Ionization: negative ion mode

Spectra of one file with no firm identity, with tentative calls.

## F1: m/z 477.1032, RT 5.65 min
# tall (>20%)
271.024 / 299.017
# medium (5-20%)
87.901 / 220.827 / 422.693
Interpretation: Likely formula C22H22O12 ([M-H]-, ion C22H21O12-).

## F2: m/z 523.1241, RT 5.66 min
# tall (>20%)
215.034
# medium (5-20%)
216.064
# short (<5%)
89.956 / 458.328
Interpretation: Best ion formula, uncertain: C27H23O11-. This scan alone may not settle the call.
Annotated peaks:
- 215.034 C12H7O4-
- 216.064 C9H12O6-•

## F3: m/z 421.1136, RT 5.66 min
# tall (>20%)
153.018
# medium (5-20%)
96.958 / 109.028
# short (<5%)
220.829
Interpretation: Likely formula C20H22O10 ([M-H]-, ion C20H21O10-).

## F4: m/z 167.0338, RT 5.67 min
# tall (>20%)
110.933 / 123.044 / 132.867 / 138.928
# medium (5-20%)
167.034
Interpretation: Likely inorganic or metal-containing ion.

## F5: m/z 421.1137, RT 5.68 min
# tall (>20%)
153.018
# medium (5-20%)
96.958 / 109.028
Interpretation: Likely formula C20H22O10 ([M-H]-, ion C20H21O10-).

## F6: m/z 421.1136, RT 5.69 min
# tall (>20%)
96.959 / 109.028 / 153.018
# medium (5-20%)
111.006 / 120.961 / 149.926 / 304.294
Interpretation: The ion is C20H21O10-.

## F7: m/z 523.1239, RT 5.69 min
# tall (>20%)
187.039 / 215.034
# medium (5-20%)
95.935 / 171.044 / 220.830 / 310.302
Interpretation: Best ion formula, uncertain: C27H23O11-.
Annotated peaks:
- 171.044 C11H7O2-
- 187.039 C11H7O3-
- 215.034 C12H7O4-
Candidates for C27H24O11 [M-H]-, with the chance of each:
- 0.15 O=C(C=Cc1ccc(O)cc1)OCC1OC(Oc2cccc3cc4c(c(O)c23)C(=O)OC4)C(O)C(O)C1O
- 0.85 not listed

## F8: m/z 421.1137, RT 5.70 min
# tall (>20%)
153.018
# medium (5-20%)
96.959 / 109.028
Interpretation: Likely formula C20H22O10 ([M-H]-, ion C20H21O10-).

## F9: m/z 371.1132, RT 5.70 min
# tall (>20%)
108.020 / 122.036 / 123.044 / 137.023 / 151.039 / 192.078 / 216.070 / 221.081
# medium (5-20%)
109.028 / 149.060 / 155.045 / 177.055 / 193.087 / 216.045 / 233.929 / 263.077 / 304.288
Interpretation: Likely formula C20H20O7 ([M-H]-, ion C20H19O7-).

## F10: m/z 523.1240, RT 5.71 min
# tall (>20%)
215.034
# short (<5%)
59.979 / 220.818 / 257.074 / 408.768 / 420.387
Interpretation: Best ion formula, uncertain: C27H23O11-. This scan alone may not settle the call.
Annotated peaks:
- 215.034 C12H7O4-

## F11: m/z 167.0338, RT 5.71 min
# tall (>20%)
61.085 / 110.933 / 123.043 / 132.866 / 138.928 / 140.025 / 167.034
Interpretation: Likely inorganic or metal-containing ion.

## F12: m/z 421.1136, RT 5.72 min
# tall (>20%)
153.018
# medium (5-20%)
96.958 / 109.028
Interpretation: Likely formula C20H22O10 ([M-H]-, ion C20H21O10-).

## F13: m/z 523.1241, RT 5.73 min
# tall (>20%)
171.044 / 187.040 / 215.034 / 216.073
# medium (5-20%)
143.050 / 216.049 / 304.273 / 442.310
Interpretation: Best ion formula, uncertain: C27H23O11-.
Annotated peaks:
- 143.050 C10H7O-
- 187.040 C11H7O3-
- 215.034 C12H7O4-
Candidates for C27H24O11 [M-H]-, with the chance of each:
- 0.15 O=C(C=Cc1ccc(O)cc1)OCC1OC(Oc2cccc3cc4c(c(O)c23)C(=O)OC4)C(O)C(O)C1O
- 0.85 not listed

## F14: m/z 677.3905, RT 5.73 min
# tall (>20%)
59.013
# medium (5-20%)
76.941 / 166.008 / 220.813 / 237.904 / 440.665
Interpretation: Best ion formula, uncertain: C37H57O11-.

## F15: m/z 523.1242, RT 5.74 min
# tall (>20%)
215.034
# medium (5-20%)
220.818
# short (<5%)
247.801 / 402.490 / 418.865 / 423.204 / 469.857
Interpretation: Best ion formula, uncertain: C27H23O11-. This scan alone may not settle the call.
Annotated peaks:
- 215.034 C12H7O4-

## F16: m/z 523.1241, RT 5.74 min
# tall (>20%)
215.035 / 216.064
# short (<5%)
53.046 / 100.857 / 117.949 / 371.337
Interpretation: Best ion formula, uncertain: C27H23O11-. This scan alone may not settle the call.
Annotated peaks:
- 215.035 C12H7O4-
- 216.064 C9H12O6-•

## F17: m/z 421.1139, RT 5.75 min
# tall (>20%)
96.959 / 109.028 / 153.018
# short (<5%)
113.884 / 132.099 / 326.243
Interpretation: Likely formula C20H22O10 ([M-H]-, ion C20H21O10-).

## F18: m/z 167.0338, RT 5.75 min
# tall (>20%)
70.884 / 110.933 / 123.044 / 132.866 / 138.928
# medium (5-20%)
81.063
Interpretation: Likely inorganic or metal-containing ion.

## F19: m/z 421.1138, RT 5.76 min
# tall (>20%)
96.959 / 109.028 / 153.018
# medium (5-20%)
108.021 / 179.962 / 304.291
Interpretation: The ion is C20H21O10-.
